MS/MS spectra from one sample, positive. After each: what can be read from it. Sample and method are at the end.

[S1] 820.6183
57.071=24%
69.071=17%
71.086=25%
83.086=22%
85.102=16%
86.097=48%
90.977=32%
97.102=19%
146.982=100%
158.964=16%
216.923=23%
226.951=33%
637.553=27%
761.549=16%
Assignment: Tentatively the lipid PC O-38:3 (C46H88NO7P, [M+Na]+). Retention time: 72.9 min.
Peak formulas, by exact mass: m/z 57.071 C4H9+ | m/z 69.071 C5H9+ | m/z 71.086 C5H11+ | m/z 83.086 C6H11+ | m/z 85.102 C6H13+ | m/z 86.097 C5H12N+ | m/z 97.102 C7H13+ | m/z 146.982 C2H5NaO4P+ | m/z 761.549 C43H79NaO7P+ (C3H9N lost)

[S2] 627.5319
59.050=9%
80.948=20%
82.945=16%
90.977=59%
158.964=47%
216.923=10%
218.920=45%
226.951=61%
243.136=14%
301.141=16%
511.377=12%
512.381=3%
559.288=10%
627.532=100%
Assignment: Reads as inorganic or metal-containing ion. Retention time: 72.8 min.

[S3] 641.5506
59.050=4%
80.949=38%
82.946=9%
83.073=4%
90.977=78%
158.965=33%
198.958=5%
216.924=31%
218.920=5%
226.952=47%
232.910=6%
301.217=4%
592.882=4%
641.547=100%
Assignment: Reads as inorganic or metal-containing ion. Retention time: 72.9 min.

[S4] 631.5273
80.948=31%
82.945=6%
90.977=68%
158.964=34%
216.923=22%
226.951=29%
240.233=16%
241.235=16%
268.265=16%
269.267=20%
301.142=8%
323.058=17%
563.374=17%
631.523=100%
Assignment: Unassigned. Retention time: 72.5 min.

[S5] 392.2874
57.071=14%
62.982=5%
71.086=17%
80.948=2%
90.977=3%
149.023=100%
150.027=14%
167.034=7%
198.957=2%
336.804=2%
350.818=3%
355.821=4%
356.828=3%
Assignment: Low-mass fragments fit 71.086 C5H11+, 57.071 C4H9+. Retention time: 72.1 min.

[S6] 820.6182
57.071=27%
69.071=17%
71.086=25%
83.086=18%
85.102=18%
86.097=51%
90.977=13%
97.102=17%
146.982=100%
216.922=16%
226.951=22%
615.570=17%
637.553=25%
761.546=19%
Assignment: Tentatively the lipid PC O-38:3 (C46H88NO7P, [M+Na]+). Retention time: 72.4 min.
Peak formulas, by exact mass: m/z 57.071 C4H9+ | m/z 69.071 C5H9+ | m/z 71.086 C5H11+ | m/z 83.086 C6H11+ | m/z 85.102 C6H13+ | m/z 86.097 C5H12N+ | m/z 97.102 C7H13+ | m/z 146.982 C2H5NaO4P+ | m/z 761.546 C43H79NaO7P+ (C3H9N lost)

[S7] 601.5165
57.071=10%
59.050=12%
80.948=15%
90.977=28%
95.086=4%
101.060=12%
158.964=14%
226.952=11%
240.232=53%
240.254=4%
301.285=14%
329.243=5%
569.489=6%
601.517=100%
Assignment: Low-mass fragments fit 101.060 C5H9O2+, 95.086 C7H11+, 59.050 C3H7O+, 57.071 C4H9+. Retention time: 72.2 min.

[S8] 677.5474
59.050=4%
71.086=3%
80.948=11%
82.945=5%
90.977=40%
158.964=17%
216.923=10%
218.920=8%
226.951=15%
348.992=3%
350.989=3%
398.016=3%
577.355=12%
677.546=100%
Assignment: Reads as inorganic or metal-containing ion. Retention time: 72.4 min.

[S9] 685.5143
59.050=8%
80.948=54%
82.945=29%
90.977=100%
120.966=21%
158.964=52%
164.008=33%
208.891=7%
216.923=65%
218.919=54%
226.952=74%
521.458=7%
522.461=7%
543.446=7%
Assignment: Reads as inorganic or metal-containing ion. Retention time: 72.3 min.

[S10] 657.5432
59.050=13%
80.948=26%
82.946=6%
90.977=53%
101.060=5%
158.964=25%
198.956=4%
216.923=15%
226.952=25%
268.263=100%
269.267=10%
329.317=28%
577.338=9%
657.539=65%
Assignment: Low-mass fragments fit 101.060 C5H9O2+, 59.050 C3H7O+. Retention time: 72.7 min.

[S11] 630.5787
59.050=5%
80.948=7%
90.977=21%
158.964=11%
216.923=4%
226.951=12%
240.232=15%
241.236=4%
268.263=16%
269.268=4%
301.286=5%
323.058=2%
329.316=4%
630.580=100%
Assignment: Low-mass fragments fit 59.050 C3H7O+. Retention time: 72.7 min.

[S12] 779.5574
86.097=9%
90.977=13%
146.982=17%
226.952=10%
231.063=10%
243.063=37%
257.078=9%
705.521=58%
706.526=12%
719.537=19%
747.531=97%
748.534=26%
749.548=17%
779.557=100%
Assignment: Neutral losses: CH2O to 749.548, CH4O to 747.531, C2H4O2 to 719.537. Low-mass fragments fit 86.097 C5H12N+. Retention time: 72.1 min.

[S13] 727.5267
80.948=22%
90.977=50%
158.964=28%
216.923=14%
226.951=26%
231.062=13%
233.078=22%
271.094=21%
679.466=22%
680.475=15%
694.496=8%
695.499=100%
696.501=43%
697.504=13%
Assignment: Unassigned. Retention time: 72.2 min.

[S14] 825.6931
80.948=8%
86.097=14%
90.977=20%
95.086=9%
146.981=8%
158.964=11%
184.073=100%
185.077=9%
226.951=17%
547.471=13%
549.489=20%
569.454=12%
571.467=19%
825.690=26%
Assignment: Low-mass fragments fit 95.086 C7H11+, 86.097 C5H12N+. Retention time: 72.5 min.

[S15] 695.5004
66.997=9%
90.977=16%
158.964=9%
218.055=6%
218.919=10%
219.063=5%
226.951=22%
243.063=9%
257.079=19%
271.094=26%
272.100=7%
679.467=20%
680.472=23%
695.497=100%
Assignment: No confident match or formula. Retention time: 72.2 min.

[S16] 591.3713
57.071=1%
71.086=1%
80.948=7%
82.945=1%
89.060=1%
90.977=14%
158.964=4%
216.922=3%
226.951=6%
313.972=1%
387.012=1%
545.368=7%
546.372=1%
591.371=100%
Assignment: Neutral losses: CH2O2 to 545.368. Low-mass fragments fit 89.060 C4H9O2+, 71.086 C5H11+, 57.071 C4H9+. Retention time: 72.8 min.

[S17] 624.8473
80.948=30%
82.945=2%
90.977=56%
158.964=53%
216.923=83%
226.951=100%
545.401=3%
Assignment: Reads as inorganic or metal-containing ion. Retention time: 73.0 min.

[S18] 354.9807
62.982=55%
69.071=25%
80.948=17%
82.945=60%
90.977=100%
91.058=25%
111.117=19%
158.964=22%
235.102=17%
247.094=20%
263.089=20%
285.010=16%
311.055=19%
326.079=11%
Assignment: Low-mass fragments fit 111.117 C8H15+, 69.071 C5H9+. Retention time: 72.9 min.

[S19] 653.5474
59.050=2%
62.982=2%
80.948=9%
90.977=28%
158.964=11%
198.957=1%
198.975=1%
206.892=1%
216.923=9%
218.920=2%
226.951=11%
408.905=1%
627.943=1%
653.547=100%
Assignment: Reads as inorganic or metal-containing ion. Retention time: 72.9 min.

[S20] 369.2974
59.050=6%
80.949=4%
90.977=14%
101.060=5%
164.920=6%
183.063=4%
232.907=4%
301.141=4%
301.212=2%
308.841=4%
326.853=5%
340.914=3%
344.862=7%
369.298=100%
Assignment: Low-mass fragments fit 101.060 C5H9O2+, 59.050 C3H7O+. Retention time: 72.4 min.

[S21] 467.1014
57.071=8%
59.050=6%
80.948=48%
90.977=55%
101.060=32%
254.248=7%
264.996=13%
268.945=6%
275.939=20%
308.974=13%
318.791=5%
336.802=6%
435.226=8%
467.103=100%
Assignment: Reads as inorganic or metal-containing ion. Retention time: 72.5 min.

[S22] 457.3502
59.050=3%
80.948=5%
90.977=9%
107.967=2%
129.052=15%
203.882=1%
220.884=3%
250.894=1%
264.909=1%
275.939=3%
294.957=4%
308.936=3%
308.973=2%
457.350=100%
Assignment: Low-mass fragments fit 59.050 C3H7O+. Retention time: 72.4 min.

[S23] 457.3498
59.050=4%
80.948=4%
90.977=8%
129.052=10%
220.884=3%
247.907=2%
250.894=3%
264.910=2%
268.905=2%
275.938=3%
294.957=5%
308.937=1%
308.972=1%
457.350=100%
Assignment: Low-mass fragments fit 59.050 C3H7O+. Retention time: 72.9 min.

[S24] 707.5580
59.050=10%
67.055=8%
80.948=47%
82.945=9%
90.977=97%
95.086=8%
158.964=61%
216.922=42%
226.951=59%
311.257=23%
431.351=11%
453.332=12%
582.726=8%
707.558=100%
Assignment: Low-mass fragments fit 95.086 C7H11+, 67.055 C5H7+, 59.050 C3H7O+. Retention time: 72.5 min.

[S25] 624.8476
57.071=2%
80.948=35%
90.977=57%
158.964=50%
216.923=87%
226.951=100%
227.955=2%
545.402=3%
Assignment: Reads as inorganic or metal-containing ion. Retention time: 72.1 min.

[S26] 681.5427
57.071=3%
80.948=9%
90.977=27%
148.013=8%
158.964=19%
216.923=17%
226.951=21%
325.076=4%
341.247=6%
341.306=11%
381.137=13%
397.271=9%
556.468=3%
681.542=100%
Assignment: Reads as inorganic or metal-containing ion. Retention time: 72.8 min.

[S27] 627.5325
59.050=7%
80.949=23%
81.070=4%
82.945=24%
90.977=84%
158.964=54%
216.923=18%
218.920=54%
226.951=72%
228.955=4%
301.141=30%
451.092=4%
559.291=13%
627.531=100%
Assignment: Reads as inorganic or metal-containing ion. Retention time: 72.1 min.

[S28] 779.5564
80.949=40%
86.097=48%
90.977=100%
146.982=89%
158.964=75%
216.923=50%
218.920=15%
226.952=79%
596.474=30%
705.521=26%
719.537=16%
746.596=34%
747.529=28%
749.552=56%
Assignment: Neutral losses: C2H4O2 to 719.537. Low-mass fragments fit 86.097 C5H12N+. Retention time: 72.9 min.

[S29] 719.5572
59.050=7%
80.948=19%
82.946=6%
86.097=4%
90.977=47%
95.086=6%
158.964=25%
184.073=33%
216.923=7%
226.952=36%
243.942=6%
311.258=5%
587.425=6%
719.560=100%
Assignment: Low-mass fragments fit 95.086 C7H11+, 86.097 C5H12N+, 59.050 C3H7O+. Retention time: 72.3 min.

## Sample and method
Organism: Bathymodiolus azoricus
MS platform: Q Exactive
Preparation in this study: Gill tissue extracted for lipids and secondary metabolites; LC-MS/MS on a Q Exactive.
Material: gill tissue
Project: Bathymodiolus comp
Repository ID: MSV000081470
